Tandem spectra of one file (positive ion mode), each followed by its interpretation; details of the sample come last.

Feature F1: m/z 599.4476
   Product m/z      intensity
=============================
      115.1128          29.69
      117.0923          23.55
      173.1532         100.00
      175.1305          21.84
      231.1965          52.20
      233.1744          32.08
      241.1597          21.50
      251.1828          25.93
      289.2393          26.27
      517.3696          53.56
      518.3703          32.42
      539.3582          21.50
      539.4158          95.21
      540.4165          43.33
No confident formula. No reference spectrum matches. It comes off at 379 s.

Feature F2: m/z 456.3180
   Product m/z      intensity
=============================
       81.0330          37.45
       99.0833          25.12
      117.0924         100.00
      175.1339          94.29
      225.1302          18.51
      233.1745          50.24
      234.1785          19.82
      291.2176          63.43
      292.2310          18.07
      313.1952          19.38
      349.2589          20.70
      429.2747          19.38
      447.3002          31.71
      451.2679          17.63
No confident formula. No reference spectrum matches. It comes off at 381 s.

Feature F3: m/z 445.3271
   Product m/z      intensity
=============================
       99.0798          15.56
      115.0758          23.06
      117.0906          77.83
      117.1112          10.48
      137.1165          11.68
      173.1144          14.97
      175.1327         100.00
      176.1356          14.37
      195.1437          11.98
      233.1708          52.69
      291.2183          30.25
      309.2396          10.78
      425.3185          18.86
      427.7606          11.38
Precursor loses HF to 425.3185. No confident formula. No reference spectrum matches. It comes off at 384 s.

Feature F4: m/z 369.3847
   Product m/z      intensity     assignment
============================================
      123.0797           2.97      C8H11O+
      173.0510           4.25
      173.0824           3.29
      174.0900           3.77
      203.1114           5.13
      213.0768           2.97
      232.1343           5.77
      249.1010           5.61
      268.2646           3.77 C17H34NO+ (C6H15N lost)
      324.3257          56.20 C21H42NO+ (C2H7N lost)
      325.3326          11.79
      347.1784           4.57
      364.9002           2.81
      369.3829         100.00 C23H49N2O+ precursor
Tentative composition C23H49N2O+. It comes off at 389 s.
Possible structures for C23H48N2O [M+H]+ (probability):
- Stearamidopropyl dimethylamine, CCCCCCCCCCCCCCCCCC(=O)NCCCN(C)C (46%)
- not listed (54%)

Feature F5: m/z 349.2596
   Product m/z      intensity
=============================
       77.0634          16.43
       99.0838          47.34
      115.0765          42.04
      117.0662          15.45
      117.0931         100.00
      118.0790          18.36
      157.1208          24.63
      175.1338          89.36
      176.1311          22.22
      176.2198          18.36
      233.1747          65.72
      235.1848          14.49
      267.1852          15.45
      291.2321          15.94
Tentative composition C18H37O6+. This scan alone may not settle the call. Some main peaks are unassigned, so the spectrum may be mixed. It comes off at 393 s.

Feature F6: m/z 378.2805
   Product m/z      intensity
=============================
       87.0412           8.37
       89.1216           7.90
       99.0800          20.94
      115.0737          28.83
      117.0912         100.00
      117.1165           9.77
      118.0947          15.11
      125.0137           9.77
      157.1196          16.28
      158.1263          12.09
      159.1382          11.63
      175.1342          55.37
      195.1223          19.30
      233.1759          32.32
Tentative formulas, best first: C19H40NO6+, score 0.11. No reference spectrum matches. It comes off at 409 s.

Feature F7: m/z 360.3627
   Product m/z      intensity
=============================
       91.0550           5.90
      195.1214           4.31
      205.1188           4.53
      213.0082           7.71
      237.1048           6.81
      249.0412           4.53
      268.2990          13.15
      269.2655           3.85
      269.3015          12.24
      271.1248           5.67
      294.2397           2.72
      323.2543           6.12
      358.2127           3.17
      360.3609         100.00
Cetalkonium, CCCCCCCCCCCCCCCC[N+](C)(C)Cc1ccccc1 or a close isomer (C25H46N, [M]+). It comes off at 409 s.

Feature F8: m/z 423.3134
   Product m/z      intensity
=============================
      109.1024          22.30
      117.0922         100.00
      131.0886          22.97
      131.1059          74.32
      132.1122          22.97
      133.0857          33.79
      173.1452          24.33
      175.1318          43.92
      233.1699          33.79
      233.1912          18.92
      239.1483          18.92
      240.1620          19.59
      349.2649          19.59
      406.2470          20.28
Low-mass fragments fit 109.1024 C8H13+. No confident formula. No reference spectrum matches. It comes off at 409 s.

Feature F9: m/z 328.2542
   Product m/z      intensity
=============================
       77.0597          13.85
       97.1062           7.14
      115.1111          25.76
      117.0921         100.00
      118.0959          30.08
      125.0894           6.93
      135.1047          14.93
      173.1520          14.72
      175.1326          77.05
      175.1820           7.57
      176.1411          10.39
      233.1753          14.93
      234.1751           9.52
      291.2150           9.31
Low-mass fragments fit 77.0597 C3H9O2+. No confident formula. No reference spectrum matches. It comes off at 410 s.

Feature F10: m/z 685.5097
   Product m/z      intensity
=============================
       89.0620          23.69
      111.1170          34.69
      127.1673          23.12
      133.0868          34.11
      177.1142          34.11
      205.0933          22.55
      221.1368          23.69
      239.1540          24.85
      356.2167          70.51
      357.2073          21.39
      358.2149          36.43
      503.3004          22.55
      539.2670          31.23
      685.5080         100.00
Tentative composition C35H73O12+. Another ion of the same compound would help confirm this. It comes off at 415 s.

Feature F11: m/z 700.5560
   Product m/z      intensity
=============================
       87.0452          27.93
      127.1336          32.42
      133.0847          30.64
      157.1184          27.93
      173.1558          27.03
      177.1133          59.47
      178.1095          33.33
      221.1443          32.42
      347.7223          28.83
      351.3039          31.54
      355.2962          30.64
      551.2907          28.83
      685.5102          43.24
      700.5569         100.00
Tentative composition C36H78NO11+. It comes off at 415 s.

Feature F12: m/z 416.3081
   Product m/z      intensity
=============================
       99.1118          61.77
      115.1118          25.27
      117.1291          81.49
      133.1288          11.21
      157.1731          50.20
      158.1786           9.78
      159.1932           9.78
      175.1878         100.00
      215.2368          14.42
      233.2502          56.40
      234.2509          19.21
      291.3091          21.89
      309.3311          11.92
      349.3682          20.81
Low-mass fragments fit 117.1291 C7H17O+. No confident formula. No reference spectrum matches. It comes off at 423 s.

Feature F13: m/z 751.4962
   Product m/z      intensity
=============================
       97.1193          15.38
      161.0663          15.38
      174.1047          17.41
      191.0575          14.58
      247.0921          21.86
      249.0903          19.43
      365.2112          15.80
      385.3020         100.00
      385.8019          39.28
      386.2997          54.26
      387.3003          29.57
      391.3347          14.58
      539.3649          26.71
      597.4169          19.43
Tentative composition C37H76KO12+. Another ion of the same compound would help confirm this. It comes off at 426 s.

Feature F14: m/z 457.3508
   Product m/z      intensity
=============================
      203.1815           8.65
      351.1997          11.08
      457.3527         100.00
Tentative composition C24H50NaO6+. Another ion of the same compound would help confirm this. It comes off at 442 s.

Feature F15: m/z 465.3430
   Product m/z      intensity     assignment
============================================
       89.0611           8.67      C4H9O2+
       99.0807          28.20      C6H11O+
      101.0976          16.48      C6H13O+
      115.0760          23.24     C6H11O2+
      117.0915         100.00     C6H13O2+
      118.0926           8.29
      133.0863          11.33     C6H13O3+
      157.1238          44.29     C9H17O2+
      158.1256           8.38
      175.1333          55.81     C9H19O3+
      177.1126          15.81     C8H17O4+
      233.1758          28.47    C12H25O4+
      234.1797           7.43
      291.2142          12.48 C15H31O5+ (C9H18O3 lost)
Likely formula C24H48O8 ([M+H]+, ion C24H49O8+). It comes off at 445 s.
Possible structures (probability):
- PPG (8), CC(O)COC(C)COC(C)COC(C)COC(C)COC(C)COC(C)COC(C)CO as [M+H-H2O]+ (16%)
- 1,5,9,13,17,21,25,29-octaoxacyclodotriacontane, C1COCCCOCCCOCCCOCCCOCCCOCCCOCCCOC1 as [M+H]+ (4%)
- not listed (80%)

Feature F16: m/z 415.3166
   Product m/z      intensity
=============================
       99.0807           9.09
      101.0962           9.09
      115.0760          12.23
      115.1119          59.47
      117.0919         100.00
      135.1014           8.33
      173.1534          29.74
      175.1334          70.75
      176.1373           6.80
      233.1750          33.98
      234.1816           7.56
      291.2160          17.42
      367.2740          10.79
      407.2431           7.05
Low-mass fragments fit 135.1014 C6H15O3+. Tentative formulas, best first: C22H43N2O5+, score 0.19. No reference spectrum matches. It comes off at 448 s.

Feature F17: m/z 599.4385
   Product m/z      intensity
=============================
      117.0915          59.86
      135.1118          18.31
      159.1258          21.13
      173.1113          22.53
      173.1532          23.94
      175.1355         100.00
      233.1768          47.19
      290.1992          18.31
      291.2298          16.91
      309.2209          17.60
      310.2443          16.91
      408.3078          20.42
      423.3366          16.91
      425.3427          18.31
Tentative composition C30H63O11+. It comes off at 452 s.

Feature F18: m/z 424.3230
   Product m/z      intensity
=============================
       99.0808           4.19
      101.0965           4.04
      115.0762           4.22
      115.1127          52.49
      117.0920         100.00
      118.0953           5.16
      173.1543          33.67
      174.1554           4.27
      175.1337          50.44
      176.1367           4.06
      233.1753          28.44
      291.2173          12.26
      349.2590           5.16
Tentative formulas, best first: C21H46NO7+, score 0.09. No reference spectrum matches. It comes off at 453 s.

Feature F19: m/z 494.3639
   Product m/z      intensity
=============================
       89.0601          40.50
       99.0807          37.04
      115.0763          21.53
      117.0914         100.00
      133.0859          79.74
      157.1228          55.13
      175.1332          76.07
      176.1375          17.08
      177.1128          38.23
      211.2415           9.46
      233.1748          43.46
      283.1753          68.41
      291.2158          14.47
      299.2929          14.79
Low-mass fragments fit 89.0601 C4H9O2+. Tentative formulas, best first: C25H52NO8+, score 0.10. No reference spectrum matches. It comes off at 457 s.

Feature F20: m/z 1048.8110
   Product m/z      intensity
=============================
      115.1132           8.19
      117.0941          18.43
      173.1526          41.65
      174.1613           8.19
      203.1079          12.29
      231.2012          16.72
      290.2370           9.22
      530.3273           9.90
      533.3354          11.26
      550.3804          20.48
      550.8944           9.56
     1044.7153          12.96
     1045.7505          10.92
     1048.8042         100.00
Low-mass fragments fit 174.1613 C8H20N3O+. No confident formula. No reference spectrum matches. It comes off at 491 s.

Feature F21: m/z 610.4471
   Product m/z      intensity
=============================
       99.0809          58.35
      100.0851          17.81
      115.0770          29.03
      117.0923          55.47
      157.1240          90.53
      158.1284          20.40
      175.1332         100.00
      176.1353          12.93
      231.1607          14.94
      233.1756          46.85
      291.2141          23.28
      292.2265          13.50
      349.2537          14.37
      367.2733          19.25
Low-mass fragments fit 157.1240 C9H17O2+, 115.0770 C6H11O2+. No confident formula. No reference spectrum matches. It comes off at 501 s.

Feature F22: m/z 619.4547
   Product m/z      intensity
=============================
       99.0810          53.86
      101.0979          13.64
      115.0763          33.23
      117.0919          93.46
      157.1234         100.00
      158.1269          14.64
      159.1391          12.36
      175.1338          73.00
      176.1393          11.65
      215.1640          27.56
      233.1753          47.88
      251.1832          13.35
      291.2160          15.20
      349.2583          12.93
Low-mass fragments fit 101.0979 C6H13O+. Tentative formulas, best first: C37H63O7+, score 0.41; C35H64NaO7+, score 0.08. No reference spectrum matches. It comes off at 501 s.

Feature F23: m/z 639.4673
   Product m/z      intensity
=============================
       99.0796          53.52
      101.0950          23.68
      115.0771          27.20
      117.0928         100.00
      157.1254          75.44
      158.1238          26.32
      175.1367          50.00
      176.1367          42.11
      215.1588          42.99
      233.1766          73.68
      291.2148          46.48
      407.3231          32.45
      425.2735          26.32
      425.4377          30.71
Tentative composition C33H67O11+. It comes off at 511 s.

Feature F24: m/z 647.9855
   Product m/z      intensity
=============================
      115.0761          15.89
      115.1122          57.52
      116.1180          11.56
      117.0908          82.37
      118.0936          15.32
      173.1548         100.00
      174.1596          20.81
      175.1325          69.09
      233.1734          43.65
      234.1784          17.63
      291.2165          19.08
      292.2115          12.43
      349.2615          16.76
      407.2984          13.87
No confident formula. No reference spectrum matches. It comes off at 534 s.

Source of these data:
Source: Homo sapiens
Mass spectrometer: maXis
Method: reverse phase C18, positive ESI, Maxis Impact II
Material: skin swab, armpit
Time: Week 10
Clinical group: healthy
Dataset: Lululemon clothes study
Keywords: clothes, beauty
